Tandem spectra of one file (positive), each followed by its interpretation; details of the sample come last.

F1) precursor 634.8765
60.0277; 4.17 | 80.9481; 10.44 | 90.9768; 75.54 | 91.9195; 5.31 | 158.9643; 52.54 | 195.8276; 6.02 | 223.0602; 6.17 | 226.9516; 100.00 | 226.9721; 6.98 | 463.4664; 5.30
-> Likely inorganic or metal-containing ion. Estimated probability 0.80. Retention 18 s.

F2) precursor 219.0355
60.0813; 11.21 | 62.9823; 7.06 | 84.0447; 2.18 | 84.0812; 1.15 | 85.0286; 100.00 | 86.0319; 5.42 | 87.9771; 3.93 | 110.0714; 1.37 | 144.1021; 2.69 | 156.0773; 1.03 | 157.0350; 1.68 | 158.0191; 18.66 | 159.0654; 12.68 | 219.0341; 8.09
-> No formula scored well. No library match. Retention 22 s.

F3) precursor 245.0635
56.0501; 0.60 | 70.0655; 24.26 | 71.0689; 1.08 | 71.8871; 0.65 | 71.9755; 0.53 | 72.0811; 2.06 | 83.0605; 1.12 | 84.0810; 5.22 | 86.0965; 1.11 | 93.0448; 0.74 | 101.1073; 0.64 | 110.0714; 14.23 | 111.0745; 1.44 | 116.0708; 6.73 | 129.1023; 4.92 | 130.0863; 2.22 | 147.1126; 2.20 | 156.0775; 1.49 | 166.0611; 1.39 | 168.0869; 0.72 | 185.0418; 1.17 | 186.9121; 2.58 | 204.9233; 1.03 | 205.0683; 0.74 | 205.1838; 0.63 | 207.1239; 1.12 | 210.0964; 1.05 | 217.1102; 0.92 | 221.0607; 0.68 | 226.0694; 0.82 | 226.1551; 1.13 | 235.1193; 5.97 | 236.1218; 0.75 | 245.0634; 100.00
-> Fragments with one fitting formula: 110.0714 C5H8N3+, 70.0655 C4H8N+. No formula scored well. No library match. Retention 17 s.

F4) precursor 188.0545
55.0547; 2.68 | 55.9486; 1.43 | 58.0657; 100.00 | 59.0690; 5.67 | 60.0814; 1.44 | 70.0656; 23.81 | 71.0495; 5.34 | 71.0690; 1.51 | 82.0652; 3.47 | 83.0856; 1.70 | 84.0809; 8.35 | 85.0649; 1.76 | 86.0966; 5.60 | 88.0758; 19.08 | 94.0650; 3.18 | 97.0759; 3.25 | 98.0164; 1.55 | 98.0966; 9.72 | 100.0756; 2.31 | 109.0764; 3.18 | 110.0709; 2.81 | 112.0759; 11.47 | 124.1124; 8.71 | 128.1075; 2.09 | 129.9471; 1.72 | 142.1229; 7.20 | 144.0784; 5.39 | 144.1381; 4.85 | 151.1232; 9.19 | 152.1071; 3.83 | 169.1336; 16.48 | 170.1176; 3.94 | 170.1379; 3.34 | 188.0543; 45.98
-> Ion formula C6H7N5NaO+; adduct and structure open. This ion alone may not settle the call. Retention 21 s.

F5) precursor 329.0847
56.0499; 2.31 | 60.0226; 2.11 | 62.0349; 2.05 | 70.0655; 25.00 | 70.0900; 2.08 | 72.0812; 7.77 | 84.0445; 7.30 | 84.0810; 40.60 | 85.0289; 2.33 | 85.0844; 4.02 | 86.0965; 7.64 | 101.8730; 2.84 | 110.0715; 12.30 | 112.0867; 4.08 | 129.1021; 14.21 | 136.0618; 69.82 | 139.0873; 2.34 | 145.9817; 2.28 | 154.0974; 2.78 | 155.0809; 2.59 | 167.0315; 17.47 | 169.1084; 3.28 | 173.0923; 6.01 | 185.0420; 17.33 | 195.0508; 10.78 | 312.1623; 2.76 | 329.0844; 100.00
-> Neutral losses: C6H10O5 to 167.0315. Fragments with one fitting formula: 173.0923 C7H13N2O3+, 136.0618 C5H6N5+, 112.0867 C5H10N3+, 110.0715 C5H8N3+, 86.0965 C5H12N+, 84.0810 C5H10N+, 84.0445 C4H6NO+, 72.0812 C4H10N+, 70.0655 C4H8N+. Formula candidates: C10H13N6O7+, score 0.17. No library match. Retention 24 s.

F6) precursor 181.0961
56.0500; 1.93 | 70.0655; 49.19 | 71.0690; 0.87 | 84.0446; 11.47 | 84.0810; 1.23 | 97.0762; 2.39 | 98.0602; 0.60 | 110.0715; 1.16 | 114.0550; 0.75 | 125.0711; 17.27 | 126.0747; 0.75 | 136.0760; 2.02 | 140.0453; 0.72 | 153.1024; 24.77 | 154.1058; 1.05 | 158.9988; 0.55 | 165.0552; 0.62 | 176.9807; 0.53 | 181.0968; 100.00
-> Fragments with one fitting formula: 153.1024 C8H13N2O+, 125.0711 C6H9N2O+, 84.0446 C4H6NO+, 70.0655 C4H8N+. No formula scored well. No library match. Retention 28 s.

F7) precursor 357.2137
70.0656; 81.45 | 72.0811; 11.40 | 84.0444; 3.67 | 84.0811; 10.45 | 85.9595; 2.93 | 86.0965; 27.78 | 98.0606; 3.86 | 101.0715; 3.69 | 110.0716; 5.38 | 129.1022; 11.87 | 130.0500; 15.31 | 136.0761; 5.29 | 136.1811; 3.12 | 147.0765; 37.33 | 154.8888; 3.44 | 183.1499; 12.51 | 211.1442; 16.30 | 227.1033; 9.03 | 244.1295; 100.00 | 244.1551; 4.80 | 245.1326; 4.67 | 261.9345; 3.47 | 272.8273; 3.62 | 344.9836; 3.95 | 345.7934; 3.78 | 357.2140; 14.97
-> Tentatively Ile-Pro-Gln, CCC(C)C(N)C(=O)N1CCCC1C(=O)NC(CCC(N)=O)C(=O)O or a related isomer (C16H28N4O5, [M+H]+). Estimated probability 0.52. Retention 41 s.
Assigned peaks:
- 70.0656: C4H8N+
- 72.0811: C4H10N+
- 84.0811: C5H10N+
- 86.0965: C5H12N+
- 110.0716: C5H8N3+
- 129.1022: C6H13N2O+
- 130.0500: C5H8NO3+
- 136.0761: C8H10NO+
- 147.0765: C5H11N2O3+
- 183.1499: C10H19N2O+
- 211.1442: C11H19N2O2+
- 227.1033: C10H15N2O4+
- 244.1295: C10H18N3O4+
- 244.1551: C12H22NO4+
- 357.2140: precursor
Possible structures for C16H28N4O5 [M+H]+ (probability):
- Leu-Pro-Gln, CC(C)CC(N)C(=O)N1CCCC1C(=O)NC(CCC(N)=O)C(=O)O (0.24)
- Ile-Pro-Gln, CCC(C)C(N)C(=O)N1CCCC1C(=O)NC(CCC(N)=O)C(=O)O (0.15)
- something else (0.61)

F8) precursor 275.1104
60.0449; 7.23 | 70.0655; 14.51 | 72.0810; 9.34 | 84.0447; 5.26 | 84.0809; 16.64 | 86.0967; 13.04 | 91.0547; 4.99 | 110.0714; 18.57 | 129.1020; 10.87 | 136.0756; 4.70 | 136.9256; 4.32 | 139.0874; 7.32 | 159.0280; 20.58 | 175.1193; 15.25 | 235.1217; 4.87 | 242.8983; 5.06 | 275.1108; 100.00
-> Fragments with one fitting formula: 136.0756 C8H10NO+, 129.1020 C6H13N2O+, 110.0714 C5H8N3+, 91.0547 C7H7+, 86.0967 C5H12N+, 84.0809 C5H10N+, 84.0447 C4H6NO+, 72.0810 C4H10N+, 70.0655 C4H8N+, 60.0449 C2H6NO+. No formula scored well. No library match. Retention 38 s.

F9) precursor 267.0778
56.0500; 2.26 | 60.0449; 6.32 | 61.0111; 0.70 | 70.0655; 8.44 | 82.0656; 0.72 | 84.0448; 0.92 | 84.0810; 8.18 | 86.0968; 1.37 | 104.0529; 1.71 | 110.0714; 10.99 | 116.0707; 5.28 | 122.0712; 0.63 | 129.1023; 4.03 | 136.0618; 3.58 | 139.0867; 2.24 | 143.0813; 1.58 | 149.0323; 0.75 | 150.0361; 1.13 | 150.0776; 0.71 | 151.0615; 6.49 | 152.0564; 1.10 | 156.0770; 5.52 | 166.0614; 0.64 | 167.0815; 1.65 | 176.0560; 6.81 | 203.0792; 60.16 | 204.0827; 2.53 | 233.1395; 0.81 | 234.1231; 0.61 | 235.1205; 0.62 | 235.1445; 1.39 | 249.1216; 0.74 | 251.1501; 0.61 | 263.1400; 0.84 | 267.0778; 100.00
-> Ion formula probably C10H16N2NaO3S+. This ion alone may not settle the call. Estimated probability 0.72. Retention 31 s.
Assigned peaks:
- 60.0449: C2H6NO+
- 70.0655: C4H8N+
- 84.0810: C5H10N+
- 116.0707: C5H10NO2+
- 129.1023: C6H13N2O+
- 176.0560: C7H9N2NaO2+•
- 203.0792: C9H12N2NaO2+ (loss of CH4OS)
- 267.0778: precursor

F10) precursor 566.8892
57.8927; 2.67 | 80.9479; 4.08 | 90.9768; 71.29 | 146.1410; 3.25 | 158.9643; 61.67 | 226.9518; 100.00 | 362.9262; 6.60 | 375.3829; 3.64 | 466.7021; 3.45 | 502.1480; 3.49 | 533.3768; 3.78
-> Likely inorganic or metal-containing ion. Estimated probability 0.80. Retention 17 s.

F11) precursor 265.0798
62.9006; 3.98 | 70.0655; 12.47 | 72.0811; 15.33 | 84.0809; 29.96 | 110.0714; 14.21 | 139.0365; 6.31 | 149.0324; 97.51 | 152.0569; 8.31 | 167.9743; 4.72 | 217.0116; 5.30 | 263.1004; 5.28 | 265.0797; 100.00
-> [M+Na]+ of C10H14N2O5; probably Thymidine, Cc1cn(C2CC(O)C(CO)O2)c(=O)[nH]c1=O or a near isomer. Likely class: Pyrimidine nucleosides. Estimated probability 0.73. Retention 35 s.
Assigned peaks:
- 70.0655: C4H8N+
- 72.0811: C4H10N+
- 84.0809: C5H10N+
- 139.0365: C5H8NaO3+
- 149.0324: C5H6N2NaO2+
- 265.0797: precursor
Possible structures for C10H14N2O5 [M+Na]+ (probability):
- Thymidine, Cc1cn(C2CC(O)C(CO)O2)c(=O)[nH]c1=O (0.47)
- Cc1cn(C2OCC(O)C2CO)c(=O)nc1O (0.04)
- something else (0.49)

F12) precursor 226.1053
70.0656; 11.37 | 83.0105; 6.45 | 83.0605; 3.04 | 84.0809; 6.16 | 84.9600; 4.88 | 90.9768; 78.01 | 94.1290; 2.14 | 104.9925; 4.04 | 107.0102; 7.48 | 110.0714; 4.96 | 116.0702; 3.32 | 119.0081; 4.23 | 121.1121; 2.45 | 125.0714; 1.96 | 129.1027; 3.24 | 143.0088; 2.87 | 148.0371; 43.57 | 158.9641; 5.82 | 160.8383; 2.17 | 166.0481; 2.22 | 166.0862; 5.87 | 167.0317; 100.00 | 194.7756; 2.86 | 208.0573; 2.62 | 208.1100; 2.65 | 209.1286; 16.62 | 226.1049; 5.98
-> Likely Acetylcarnitine, CC(=O)OC(CC(=O)O)C[N+](C)(C)C (C9H17NO4, [M+Na]+). Estimated probability 0.80. Retention 21 s.
Assigned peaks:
- 70.0656: C4H8N+
- 83.0105: C2H4NaO2+
- 84.0809: C5H10N+
- 107.0102: C4H4NaO2+
- 166.0862: C9H12NO2+ (loss of H5NaO2)
- 167.0317: C6H8NaO4+ (loss of C3H9N)
- 226.1049: precursor
Possible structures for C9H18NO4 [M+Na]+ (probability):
- Acetylcarnitine, CC(=O)OC(CC(=O)O)C[N+](C)(C)C (0.80)
- something else (0.20)

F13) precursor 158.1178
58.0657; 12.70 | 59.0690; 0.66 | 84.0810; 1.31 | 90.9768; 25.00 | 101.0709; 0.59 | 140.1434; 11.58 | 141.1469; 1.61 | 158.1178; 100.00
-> Ion formula C8H16NO2+; adduct and structure open. Retention 19 s.

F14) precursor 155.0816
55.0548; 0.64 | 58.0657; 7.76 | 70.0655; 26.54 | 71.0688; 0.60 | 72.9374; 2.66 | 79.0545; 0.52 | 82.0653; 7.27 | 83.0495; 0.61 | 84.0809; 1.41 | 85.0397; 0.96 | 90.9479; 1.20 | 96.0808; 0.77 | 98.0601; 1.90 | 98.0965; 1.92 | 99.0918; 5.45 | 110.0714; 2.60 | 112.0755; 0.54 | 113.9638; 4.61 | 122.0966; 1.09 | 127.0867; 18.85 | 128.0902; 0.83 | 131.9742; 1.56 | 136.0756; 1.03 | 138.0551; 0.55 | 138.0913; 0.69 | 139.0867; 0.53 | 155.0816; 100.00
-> [M+H]+ of C7H10N2O2; probably Cyclo-prolylglycine, O=C1NCC(=O)N2CCCC12 or a near isomer. Likely class: Carboxylic acids and derivatives. Estimated probability 0.88. Retention 26 s.
Assigned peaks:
- 58.0657: C3H8N+ (loss of C4H3NO2)
- 70.0655: C4H8N+ (loss of C3H3NO2)
- 82.0653: C5H8N+ (loss of C2H3NO2)
- 84.0809: C5H10N+ (loss of C2HNO2)
- 98.0601: C5H8NO+ (loss of C2H3NO)
- 99.0918: C5H11N2+ (loss of C2O2)
- 127.0867: C6H11N2O+ (loss of CO)
- 155.0816: precursor
Possible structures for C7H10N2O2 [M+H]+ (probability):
- Cyclo-prolylglycine, O=C1NCC(=O)N2CCCC12 (0.88)
- something else (0.12)

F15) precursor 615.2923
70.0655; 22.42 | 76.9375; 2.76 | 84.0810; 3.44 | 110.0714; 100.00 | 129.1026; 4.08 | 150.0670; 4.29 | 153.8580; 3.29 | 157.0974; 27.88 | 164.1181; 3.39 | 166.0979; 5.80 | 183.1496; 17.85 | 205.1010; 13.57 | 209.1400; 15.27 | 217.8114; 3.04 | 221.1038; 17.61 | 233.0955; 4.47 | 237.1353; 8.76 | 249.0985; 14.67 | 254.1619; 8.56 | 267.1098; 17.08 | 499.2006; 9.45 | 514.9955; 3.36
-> C25H43N8O8S+; most likely C25H42N8O8S as [M+H]+. No structure assigned. Estimated probability 0.82. Retention 30 s.
Assigned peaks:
- 70.0655: C4H8N+
- 110.0714: C5H8N3+
- 129.1026: C6H13N2O+
- 150.0670: C7H8N3O+
- 157.0974: C7H13N2O2+
- 166.0979: C8H12N3O+
- 183.1496: C10H19N2O+
- 209.1400: C10H17N4O+
- 221.1038: C10H13N4O2+
- 237.1353: C11H17N4O2+
- 249.0985: C11H13N4O3+
- 254.1619: C11H20N5O2+

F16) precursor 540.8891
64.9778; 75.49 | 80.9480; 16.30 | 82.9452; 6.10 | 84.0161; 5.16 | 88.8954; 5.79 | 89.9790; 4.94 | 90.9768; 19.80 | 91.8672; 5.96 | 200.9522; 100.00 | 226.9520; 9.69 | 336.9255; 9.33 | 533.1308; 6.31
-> Likely inorganic or metal-containing ion. Estimated probability 0.80. Retention 16 s.

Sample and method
Sample origin: Pseudomonas psychrophila
Acquired on: Q Exactive
Preparation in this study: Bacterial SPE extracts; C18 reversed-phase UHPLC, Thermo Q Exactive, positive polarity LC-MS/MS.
Method: C18 RP, positive, Q Exactive
Data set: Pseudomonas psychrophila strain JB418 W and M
Keywords: bacteria, cheese culture
